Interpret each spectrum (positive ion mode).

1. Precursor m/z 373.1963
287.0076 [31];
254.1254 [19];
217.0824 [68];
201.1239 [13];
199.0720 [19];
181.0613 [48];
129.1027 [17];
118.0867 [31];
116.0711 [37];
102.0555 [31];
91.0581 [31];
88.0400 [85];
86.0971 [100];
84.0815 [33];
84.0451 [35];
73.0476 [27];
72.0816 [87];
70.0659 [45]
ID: Fragments with one fitting formula: 118.0867 C5H12NO2+, 116.0711 C5H10NO2+, 102.0555 C4H8NO2+, 88.0400 C3H6NO2+, 86.0971 C5H12N+, 84.0815 C5H10N+, 84.0451 C4H6NO+, 72.0816 C4H10N+, 70.0659 C4H8N+. Commonly read as 86.0971 (leucine or isoleucine immonium), 84.0815 (lysine or pipecolate immonium), 84.0451 (glutamate or glutamine fragment), though other structures fit. Tentative formulas, best first: C17H29N2O7+ (score 0.19, explains 83%). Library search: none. Observed at 8.2 min.

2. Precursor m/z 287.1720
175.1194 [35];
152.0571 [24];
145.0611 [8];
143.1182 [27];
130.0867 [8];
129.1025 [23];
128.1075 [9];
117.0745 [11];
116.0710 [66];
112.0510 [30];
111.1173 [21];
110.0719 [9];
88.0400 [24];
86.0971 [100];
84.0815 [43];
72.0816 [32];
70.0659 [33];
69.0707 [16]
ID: Fragments with one fitting formula: 145.0611 C5H9N2O3+, 116.0710 C5H10NO2+, 111.1173 C8H15+, 88.0400 C3H6NO2+, 86.0971 C5H12N+, 84.0815 C5H10N+, 72.0816 C4H10N+, 70.0659 C4H8N+, 69.0707 C5H9+. Commonly read as 86.0971 (leucine or isoleucine immonium), 84.0815 (lysine or pipecolate immonium), 70.0659 (proline immonium), though other structures fit. Tentative formulas, best first: C12H23N4O4+ (score 0.25, explains 89%). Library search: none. Observed at 8.2 min.

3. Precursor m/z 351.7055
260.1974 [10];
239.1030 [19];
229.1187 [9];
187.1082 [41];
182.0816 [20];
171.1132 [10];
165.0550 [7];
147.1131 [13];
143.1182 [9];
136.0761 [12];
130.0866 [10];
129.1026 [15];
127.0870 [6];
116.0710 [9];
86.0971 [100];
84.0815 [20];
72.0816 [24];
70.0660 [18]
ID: Fragments with one fitting formula: 147.1131 C6H15N2O2+, 116.0710 C5H10NO2+, 86.0971 C5H12N+, 84.0815 C5H10N+, 72.0816 C4H10N+, 70.0660 C4H8N+. Commonly read as 86.0971 (leucine or isoleucine immonium), 84.0815 (lysine or pipecolate immonium), 70.0660 (proline immonium), though other structures fit. Formula: undetermined. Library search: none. Observed at 8.4 min.

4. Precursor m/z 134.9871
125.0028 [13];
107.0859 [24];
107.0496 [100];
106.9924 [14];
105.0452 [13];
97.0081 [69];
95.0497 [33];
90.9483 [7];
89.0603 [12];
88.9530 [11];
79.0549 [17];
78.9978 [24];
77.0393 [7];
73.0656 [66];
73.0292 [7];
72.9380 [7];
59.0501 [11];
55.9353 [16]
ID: Likely inorganic or metal-containing ion. Estimated probability 0.80. Observed at 8.5 min.

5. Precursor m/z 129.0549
111.1170 [5];
111.0809 [35];
111.0445 [73] <C6H7O2+ loss of H2O>;
101.0603 [10] <C5H9O2+ loss of CO>;
97.0081 [8];
93.0704 [8];
87.0811 [5];
87.0446 [5] <C4H7O2+ loss of C2H2O>;
84.0450 [9];
83.0862 [92];
83.0498 [24] <C5H7O+ loss of CH2O2>;
73.0656 [7] <C4H9O+ loss of C2O2>;
71.0500 [31] <C4H7O+ loss of C2H2O2>;
69.0707 [100];
59.0501 [15] <C3H7O+ loss of C3H2O2>;
57.0709 [6] <C4H9+ loss of C2O3>;
55.0552 [65] <C4H7+ loss of C2H2O3>;
55.0188 [8] <C3H3O+ loss of C3H6O2>
ID: Ion C6H9O3+, likely [M+H]+ of C6H8O3; structure open. Estimated probability 0.82. Observed at 8.5 min.

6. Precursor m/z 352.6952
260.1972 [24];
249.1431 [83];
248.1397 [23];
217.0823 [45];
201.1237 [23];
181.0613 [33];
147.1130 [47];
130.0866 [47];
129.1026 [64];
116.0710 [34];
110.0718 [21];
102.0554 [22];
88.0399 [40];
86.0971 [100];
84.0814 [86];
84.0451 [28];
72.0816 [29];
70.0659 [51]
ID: Fragments with one fitting formula: 147.1130 C6H15N2O2+, 116.0710 C5H10NO2+, 102.0554 C4H8NO2+, 88.0399 C3H6NO2+, 86.0971 C5H12N+, 84.0814 C5H10N+, 84.0451 C4H6NO+, 72.0816 C4H10N+, 70.0659 C4H8N+. Commonly read as 86.0971 (leucine or isoleucine immonium), 84.0814 (lysine or pipecolate immonium), 84.0451 (glutamate or glutamine fragment), though other structures fit. Formula: undetermined. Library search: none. Observed at 8.6 min.

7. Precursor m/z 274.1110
257.0848 [38] <C12H17O4S+ loss of NH3>;
215.1476 [23];
214.1443 [50] <C11H20NO3+ loss of COS>;
197.0813 [32] <C10H13O4+ loss of C2H7NS>;
179.0706 [54] <C10H11O3+ loss of C2H9NOS>;
161.1123 [13];
161.0599 [58] <C10H9O2+>;
160.1083 [58];
151.0756 [100] <C9H11O2+>;
137.0599 [22] <C8H9O2+>;
135.0807 [16] <C9H11O+>;
133.0651 [36] <C9H9O+>;
119.0495 [88] <C8H7O+>;
105.0704 [16] <C8H9+>;
91.0548 [13] <C7H7+>;
86.0971 [18] <C5H12N+>;
84.0814 [29] <C5H10N+>;
70.0659 [21] <C4H8N+>
ID: Tentative composition C12H20NO4S+. Estimated probability 0.81. Observed at 8.6 min.

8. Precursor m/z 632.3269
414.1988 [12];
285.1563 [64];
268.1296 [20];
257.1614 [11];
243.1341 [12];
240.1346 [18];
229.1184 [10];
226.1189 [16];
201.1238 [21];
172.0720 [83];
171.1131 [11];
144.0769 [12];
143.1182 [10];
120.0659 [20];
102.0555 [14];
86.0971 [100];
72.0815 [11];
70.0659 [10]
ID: Fragments with one fitting formula: 172.0720 C6H10N3O3+, 144.0769 C5H10N3O2+, 120.0659 C4H10NO3+, 102.0555 C4H8NO2+, 86.0971 C5H12N+, 72.0815 C4H10N+, 70.0659 C4H8N+. Commonly read as 86.0971 (leucine or isoleucine immonium), though other structures fit. Formula: undetermined. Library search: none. Observed at 8.7 min.

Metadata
Organism or sample type: Mus musculus
Acquired on: Q-Exactive
Study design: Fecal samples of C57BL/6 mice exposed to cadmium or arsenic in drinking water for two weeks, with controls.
Run details: medium: drinking water; time: 2 weeks exposure; method: nanoLC Q-Exactive positive DDA; material: feces; strain: C57BL/6
Data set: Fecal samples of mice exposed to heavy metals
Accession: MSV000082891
